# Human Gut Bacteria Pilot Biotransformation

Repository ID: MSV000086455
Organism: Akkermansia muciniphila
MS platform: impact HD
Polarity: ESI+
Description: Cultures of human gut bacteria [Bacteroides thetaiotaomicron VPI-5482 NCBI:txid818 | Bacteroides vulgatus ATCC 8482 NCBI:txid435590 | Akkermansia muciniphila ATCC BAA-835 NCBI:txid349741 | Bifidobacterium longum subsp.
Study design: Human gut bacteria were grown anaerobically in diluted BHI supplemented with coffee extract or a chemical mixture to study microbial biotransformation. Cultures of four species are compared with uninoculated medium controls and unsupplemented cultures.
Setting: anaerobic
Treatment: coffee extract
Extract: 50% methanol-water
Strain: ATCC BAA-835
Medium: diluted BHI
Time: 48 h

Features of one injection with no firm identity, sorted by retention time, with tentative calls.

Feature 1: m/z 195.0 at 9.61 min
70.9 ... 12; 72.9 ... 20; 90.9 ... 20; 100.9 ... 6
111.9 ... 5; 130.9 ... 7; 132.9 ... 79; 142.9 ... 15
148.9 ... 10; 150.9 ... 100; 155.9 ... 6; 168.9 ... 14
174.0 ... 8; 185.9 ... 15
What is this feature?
Likely inorganic or metal-containing ion. This scan alone may not settle the call.

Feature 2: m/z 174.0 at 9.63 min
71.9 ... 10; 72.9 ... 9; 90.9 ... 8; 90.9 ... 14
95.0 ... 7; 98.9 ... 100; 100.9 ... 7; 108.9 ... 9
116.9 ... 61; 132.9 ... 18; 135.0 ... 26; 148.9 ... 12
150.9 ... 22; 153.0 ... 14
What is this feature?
Likely inorganic or metal-containing ion. This scan alone may not settle the call.

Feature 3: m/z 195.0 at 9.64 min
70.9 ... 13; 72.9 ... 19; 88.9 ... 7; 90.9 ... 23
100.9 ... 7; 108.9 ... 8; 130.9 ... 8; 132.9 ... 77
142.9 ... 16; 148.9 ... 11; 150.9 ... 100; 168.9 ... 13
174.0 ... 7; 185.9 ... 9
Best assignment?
Likely inorganic or metal-containing ion. This scan alone may not settle the call.

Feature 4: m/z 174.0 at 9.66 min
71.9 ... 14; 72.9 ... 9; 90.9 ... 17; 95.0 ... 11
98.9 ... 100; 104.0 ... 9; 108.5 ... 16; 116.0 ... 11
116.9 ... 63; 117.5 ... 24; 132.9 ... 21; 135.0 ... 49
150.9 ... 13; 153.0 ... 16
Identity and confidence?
Likely inorganic or metal-containing ion. This scan alone may not settle the call.

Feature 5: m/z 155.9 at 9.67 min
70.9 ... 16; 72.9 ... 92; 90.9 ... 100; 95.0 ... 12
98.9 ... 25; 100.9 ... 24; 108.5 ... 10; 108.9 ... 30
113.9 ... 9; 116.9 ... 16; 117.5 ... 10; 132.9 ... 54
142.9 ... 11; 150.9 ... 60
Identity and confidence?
Likely inorganic or metal-containing ion. This scan alone may not settle the call.

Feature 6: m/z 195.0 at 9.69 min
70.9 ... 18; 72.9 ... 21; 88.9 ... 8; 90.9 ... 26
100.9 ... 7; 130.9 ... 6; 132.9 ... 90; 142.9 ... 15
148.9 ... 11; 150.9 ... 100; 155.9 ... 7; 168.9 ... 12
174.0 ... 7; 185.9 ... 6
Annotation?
Likely inorganic or metal-containing ion. This scan alone may not settle the call.

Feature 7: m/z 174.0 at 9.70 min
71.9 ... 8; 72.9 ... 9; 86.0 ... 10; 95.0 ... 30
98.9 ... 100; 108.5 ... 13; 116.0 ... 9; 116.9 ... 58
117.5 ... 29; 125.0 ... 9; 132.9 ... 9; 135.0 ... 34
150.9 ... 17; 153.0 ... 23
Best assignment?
Likely inorganic or metal-containing ion. This scan alone may not settle the call.

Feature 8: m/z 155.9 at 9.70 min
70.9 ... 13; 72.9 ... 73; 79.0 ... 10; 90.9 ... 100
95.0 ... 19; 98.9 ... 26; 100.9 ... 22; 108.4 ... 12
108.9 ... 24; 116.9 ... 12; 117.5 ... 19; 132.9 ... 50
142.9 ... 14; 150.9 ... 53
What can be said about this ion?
Likely inorganic or metal-containing ion. This scan alone may not settle the call.

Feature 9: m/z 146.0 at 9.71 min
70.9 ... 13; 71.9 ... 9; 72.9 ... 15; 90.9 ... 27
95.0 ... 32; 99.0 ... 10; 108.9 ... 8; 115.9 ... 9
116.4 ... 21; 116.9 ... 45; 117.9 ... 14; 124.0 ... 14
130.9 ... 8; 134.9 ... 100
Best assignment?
Likely inorganic or metal-containing ion. This scan alone may not settle the call.

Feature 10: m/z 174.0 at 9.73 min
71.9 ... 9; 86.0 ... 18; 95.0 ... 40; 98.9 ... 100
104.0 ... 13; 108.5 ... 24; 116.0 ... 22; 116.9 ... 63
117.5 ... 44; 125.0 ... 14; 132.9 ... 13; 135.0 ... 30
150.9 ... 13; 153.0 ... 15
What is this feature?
Likely inorganic or metal-containing ion. This scan alone may not settle the call.

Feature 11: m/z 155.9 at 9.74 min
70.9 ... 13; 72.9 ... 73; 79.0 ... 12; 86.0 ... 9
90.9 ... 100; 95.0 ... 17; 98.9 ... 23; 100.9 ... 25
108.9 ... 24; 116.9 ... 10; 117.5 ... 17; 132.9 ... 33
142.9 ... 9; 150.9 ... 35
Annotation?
Likely inorganic or metal-containing ion. This scan alone may not settle the call.

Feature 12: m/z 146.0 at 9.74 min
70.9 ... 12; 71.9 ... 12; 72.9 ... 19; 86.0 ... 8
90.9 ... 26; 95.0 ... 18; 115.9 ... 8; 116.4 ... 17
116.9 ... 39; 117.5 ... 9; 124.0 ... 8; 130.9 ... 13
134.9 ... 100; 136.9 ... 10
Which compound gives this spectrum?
Likely inorganic or metal-containing ion. This scan alone may not settle the call.

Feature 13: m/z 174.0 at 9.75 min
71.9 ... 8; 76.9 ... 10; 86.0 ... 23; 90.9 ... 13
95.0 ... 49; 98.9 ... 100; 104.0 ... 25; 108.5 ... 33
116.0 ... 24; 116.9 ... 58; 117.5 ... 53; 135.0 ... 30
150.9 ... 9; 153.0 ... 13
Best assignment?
Likely inorganic or metal-containing ion. This scan alone may not settle the call.

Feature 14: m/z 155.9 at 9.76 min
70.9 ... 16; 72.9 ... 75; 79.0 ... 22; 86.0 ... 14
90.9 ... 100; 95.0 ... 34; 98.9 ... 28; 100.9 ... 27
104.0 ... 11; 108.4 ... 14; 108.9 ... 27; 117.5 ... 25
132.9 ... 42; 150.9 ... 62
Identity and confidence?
Likely inorganic or metal-containing ion. This scan alone may not settle the call.

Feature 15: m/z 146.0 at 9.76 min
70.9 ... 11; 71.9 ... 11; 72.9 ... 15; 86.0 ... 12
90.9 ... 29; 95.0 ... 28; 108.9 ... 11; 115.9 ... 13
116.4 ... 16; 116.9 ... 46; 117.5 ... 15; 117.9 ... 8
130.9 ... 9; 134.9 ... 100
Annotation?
Likely inorganic or metal-containing ion. This scan alone may not settle the call.

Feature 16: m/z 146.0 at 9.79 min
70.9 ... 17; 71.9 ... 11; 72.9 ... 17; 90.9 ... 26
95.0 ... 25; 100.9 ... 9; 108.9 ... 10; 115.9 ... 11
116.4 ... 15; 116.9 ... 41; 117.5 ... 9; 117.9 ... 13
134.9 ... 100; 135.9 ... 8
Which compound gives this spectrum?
Likely inorganic or metal-containing ion. This scan alone may not settle the call.

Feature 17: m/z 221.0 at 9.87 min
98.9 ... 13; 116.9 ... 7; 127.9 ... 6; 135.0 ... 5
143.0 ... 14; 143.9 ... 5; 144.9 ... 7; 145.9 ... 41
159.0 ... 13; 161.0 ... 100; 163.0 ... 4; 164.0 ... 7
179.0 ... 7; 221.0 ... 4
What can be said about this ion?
Likely inorganic or metal-containing ion. This scan alone may not settle the call.

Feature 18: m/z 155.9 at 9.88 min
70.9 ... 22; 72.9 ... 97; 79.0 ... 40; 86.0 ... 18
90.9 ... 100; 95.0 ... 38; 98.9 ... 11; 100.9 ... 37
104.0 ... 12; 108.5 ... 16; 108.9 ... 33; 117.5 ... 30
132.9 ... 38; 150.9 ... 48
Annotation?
Likely inorganic or metal-containing ion. This scan alone may not settle the call.

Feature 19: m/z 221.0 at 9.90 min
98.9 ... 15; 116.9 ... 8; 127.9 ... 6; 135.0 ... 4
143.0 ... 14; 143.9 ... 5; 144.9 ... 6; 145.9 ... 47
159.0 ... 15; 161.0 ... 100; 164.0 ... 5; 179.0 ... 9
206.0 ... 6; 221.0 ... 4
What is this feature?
Likely inorganic or metal-containing ion. This scan alone may not settle the call.

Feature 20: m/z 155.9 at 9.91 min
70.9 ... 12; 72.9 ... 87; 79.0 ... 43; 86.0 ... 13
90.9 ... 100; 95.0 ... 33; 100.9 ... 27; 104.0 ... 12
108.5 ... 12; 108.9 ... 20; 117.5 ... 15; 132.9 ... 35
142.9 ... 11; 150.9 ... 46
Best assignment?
Likely inorganic or metal-containing ion. This scan alone may not settle the call.

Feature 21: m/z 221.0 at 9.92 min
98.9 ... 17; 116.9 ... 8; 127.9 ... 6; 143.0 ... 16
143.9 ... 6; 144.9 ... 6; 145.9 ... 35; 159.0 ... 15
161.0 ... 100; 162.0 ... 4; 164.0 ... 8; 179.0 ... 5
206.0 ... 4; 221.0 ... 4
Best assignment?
Likely inorganic or metal-containing ion. This scan alone may not settle the call.

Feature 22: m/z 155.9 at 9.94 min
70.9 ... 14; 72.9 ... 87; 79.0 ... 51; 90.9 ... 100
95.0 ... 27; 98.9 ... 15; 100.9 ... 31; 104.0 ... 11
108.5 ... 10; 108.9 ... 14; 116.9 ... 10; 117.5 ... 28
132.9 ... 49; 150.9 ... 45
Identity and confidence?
Likely inorganic or metal-containing ion. This scan alone may not settle the call.

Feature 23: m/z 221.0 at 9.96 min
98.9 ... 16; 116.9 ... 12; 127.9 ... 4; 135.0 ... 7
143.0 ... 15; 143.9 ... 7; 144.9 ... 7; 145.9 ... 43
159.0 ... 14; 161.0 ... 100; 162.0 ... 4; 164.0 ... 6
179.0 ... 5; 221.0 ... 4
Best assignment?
Likely inorganic or metal-containing ion. This scan alone may not settle the call.

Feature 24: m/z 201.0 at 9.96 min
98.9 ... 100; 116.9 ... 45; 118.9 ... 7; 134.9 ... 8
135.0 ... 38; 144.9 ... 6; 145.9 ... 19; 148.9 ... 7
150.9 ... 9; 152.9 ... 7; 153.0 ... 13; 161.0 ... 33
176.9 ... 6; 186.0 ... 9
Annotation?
Likely inorganic or metal-containing ion. This scan alone may not settle the call.

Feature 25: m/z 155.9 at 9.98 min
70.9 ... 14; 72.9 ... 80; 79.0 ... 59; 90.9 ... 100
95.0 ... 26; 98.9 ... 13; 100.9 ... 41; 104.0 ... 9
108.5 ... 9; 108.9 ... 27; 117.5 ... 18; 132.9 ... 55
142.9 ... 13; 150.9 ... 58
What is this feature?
Likely inorganic or metal-containing ion. This scan alone may not settle the call.

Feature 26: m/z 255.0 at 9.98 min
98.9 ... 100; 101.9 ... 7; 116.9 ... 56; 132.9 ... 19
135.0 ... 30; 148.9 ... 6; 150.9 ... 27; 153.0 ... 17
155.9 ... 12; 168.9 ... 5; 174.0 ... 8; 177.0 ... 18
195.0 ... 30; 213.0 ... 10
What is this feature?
Likely inorganic or metal-containing ion. This scan alone may not settle the call.

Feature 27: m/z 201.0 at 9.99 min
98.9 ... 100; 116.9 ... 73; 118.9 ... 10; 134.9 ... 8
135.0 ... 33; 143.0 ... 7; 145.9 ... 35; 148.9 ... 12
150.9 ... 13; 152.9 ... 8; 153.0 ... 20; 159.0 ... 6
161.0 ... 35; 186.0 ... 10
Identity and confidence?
Likely inorganic or metal-containing ion. This scan alone may not settle the call.

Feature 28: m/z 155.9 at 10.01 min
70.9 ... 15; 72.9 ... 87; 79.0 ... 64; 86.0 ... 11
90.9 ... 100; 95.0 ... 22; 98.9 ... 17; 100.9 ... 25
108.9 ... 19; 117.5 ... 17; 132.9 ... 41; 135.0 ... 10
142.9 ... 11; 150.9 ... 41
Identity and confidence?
Likely inorganic or metal-containing ion. This scan alone may not settle the call.

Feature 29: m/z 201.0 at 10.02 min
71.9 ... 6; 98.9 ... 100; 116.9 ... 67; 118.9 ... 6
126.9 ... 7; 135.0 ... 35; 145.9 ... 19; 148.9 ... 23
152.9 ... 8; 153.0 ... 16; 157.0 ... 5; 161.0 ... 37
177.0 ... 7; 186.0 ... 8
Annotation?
Likely inorganic or metal-containing ion. This scan alone may not settle the call.
